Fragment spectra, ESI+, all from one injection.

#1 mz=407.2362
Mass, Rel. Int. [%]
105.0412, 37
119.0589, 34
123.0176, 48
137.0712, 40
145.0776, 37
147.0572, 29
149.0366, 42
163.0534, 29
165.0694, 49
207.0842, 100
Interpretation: Fragments with one fitting formula: 137.0712 C7H9N2O+. No confident formula. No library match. It comes off at 1.1 min.

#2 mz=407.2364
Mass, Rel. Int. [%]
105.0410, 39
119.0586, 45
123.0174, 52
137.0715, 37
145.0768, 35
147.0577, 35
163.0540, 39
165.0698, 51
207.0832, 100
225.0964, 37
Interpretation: Fragments with one fitting formula: 137.0715 C7H9N2O+. No confident formula. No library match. It comes off at 1.2 min.

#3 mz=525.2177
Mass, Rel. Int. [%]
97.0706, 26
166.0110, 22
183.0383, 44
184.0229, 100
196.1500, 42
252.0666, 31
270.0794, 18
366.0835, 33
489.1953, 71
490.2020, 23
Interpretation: Neutral losses: 2 H2O to 489.1953. No confident formula. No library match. It comes off at 1.3 min.

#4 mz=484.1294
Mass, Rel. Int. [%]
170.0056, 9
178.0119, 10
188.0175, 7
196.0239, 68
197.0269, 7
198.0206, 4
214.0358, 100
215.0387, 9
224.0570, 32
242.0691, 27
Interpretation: No confident formula. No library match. It comes off at 1.3 min.

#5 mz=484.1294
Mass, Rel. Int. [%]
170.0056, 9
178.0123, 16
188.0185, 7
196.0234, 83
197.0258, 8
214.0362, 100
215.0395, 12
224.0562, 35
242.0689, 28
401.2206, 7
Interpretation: No confident formula. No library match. It comes off at 1.4 min.

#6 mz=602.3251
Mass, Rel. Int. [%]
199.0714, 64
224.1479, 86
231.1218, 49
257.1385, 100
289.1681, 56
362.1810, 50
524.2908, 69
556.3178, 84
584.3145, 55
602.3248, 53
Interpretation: Neutral losses: H2O to 584.3145, CH2O2 to 556.3178. No confident formula. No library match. It comes off at 1.5 min.

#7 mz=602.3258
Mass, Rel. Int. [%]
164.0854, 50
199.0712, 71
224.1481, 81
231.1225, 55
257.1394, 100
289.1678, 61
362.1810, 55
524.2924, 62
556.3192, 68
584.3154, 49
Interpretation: Neutral losses: H2O to 584.3154, CH2O2 to 556.3192. No confident formula. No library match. It comes off at 1.5 min.

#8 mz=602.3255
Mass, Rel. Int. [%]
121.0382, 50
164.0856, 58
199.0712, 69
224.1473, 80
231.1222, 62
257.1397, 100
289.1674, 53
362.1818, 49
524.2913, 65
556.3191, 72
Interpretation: Neutral losses: CH2O2 to 556.3191. No confident formula. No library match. It comes off at 1.5 min.

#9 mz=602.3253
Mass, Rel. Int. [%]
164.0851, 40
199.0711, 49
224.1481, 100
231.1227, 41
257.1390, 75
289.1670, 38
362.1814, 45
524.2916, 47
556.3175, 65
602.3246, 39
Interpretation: Neutral losses: CH2O2 to 556.3175. No confident formula. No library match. It comes off at 1.6 min.

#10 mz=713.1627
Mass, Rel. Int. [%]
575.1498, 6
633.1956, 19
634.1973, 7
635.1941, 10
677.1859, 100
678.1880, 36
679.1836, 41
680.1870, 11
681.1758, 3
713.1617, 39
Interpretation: Neutral losses: HCl to 677.1859, HPO3 to 633.1956. No confident formula. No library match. It comes off at 1.6 min.

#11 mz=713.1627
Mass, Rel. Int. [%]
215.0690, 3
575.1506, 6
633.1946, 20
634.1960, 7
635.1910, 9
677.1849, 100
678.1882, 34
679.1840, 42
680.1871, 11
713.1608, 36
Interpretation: Neutral losses: HCl to 677.1849, HPO3 to 633.1946. No confident formula. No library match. It comes off at 1.7 min.

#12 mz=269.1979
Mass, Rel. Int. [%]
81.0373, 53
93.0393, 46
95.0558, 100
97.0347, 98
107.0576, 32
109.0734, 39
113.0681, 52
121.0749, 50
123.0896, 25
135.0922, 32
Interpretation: Fragments with one fitting formula: 135.0922 C8H11N2+. No confident formula. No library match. It comes off at 1.7 min.

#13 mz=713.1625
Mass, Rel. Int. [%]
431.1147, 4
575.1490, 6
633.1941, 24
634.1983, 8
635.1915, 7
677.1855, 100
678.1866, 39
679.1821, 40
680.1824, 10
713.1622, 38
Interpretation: Neutral losses: HCl to 677.1855, HPO3 to 633.1941. No confident formula. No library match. It comes off at 1.7 min.

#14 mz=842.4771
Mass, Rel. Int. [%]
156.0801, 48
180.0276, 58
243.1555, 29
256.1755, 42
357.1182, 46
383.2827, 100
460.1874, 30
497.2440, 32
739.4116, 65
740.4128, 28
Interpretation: No confident formula. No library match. It comes off at 1.7 min.

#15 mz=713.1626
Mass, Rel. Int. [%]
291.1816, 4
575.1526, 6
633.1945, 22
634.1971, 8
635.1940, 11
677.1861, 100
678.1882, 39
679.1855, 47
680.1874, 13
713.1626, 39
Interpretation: Neutral losses: HCl to 677.1861, HPO3 to 633.1945. No confident formula. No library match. It comes off at 1.7 min.

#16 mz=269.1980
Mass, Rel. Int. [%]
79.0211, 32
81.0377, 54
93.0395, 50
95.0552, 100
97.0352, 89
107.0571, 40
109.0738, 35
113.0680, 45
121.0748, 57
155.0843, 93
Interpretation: No confident formula. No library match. It comes off at 1.7 min.

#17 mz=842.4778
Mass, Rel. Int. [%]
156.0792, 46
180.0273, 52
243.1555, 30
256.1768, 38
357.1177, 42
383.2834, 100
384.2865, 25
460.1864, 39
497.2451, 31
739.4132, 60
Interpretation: No confident formula. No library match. It comes off at 1.8 min.

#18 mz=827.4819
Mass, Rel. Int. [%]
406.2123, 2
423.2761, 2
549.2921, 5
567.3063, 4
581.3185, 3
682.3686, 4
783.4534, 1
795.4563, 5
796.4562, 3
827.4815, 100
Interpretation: Neutral losses: CH4O to 795.4563. No confident formula. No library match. It comes off at 1.8 min.

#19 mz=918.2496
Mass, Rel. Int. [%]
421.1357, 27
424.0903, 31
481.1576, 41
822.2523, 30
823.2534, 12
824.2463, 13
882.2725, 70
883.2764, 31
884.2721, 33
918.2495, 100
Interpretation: Neutral losses: HCl to 882.2725. No confident formula. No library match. It comes off at 1.9 min.

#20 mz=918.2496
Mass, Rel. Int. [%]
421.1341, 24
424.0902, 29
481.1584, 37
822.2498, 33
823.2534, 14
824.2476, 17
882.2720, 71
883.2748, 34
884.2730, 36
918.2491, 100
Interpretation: Neutral losses: HCl to 882.2720. No confident formula. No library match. It comes off at 1.9 min.

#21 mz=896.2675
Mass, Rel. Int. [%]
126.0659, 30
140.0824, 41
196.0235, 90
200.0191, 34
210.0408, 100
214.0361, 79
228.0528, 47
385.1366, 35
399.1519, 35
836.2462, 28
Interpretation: Neutral losses: C2H4O2 to 836.2462. Fragments with one fitting formula: 126.0659 C5H8N3O+. No confident formula. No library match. It comes off at 2.0 min.

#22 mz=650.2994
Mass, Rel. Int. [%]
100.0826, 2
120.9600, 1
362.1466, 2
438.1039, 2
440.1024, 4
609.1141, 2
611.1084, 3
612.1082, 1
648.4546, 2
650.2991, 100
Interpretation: Tentative composition C32H45N5NaO6S+. A better scan would help confirm this. It comes off at 2.0 min.

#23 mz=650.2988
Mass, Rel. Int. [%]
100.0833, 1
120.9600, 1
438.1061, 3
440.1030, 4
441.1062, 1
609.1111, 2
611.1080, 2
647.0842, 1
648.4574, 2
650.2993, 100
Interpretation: Tentative composition C32H45N5NaO6S+. A better scan would help confirm this. It comes off at 2.1 min.
Annotated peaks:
  m/z 120.9600 C2HO4S+
  m/z 440.1030 C20H18N5O5S+
  m/z 650.2993 C32H45N5NaO6S+ precursor
Candidates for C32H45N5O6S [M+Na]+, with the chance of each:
  Ulongamide A, CCCC1NC(=O)c2csc(n2)C(C)NC(=O)C(C(C)C)N(C)C(=O)C(Cc2ccccc2)N(C)C(=O)C(C)OC(=O)C1C 0.25
  guineamide B, CC1NC(=O)C(Cc2ccccc2)N(C)C(=O)C(C(C)C)N(C)C(=O)C(C(C)C)OC(=O)C(C)C(C)NC(=O)c2csc1n2 0.05
  other 0.70

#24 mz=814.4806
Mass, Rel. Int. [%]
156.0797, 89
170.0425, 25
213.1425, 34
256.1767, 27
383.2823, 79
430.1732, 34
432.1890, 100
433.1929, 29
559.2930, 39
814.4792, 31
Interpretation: No confident formula. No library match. It comes off at 2.1 min.

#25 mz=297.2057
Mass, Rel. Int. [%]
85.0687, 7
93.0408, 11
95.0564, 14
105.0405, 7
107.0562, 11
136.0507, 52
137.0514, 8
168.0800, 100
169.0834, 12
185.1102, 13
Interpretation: No confident formula. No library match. It comes off at 2.2 min.

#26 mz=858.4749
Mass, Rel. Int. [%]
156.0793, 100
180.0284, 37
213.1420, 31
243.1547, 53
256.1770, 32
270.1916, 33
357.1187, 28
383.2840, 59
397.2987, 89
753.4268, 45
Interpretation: No confident formula. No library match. It comes off at 2.2 min.

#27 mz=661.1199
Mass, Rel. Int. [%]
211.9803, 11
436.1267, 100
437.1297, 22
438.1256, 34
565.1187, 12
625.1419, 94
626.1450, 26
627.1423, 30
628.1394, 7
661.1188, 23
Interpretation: Neutral losses: HCl to 625.1419. No confident formula. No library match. It comes off at 2.3 min.

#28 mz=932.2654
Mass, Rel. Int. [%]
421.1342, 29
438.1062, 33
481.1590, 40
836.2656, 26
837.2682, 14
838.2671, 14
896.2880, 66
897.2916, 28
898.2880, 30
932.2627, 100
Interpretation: Neutral losses: HCl to 896.2880. No confident formula. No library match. It comes off at 2.3 min.

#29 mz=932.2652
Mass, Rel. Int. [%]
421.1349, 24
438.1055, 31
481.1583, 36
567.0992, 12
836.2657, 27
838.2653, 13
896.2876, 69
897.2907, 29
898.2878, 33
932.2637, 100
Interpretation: Neutral losses: HCl to 896.2876. No confident formula. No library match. It comes off at 2.4 min.

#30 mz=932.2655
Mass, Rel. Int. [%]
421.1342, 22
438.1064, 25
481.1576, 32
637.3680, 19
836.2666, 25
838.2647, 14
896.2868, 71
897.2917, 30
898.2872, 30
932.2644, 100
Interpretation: Neutral losses: HCl to 896.2868. No confident formula. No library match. It comes off at 2.5 min.

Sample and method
Sample origin: Lyngbya sp.
Mass spectrometer: impact HD
Study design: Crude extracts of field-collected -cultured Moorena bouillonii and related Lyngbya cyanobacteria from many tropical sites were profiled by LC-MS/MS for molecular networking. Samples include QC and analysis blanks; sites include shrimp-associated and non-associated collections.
This injection: material: cyanobacterial biomass; extract: dichloromethane-methanol (2:1); setting: Papua New Guinea; latitude and longitude as deposited: 10.26 S, 150.77 E; shrimp association: shrimp
Project: Moorena bouillonii extracts
